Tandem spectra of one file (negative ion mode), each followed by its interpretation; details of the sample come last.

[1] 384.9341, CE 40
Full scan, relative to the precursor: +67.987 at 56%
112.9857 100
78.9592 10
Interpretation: Reads as inorganic or metal-containing ion. Estimated probability 0.65. tR 7.9 min.

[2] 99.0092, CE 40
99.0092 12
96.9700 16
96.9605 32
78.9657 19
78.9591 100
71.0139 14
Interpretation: Reads as inorganic or metal-containing ion. Estimated probability 0.80. The spectrum may be mixed. tR 7.9 min.

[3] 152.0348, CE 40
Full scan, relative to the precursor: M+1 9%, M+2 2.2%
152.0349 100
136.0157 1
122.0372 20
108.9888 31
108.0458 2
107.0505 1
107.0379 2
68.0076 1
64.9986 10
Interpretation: Likely formula C7H7NO3 ([M-H]-, ion C7H6NO3-). tR 8.0 min.

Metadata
Source: Caenorhabditis elegans
Run details: fraction: 4.5-5 min; method: negative mode; treatment: heat shock; fractionation: fraction 4.5-5 min
Dataset: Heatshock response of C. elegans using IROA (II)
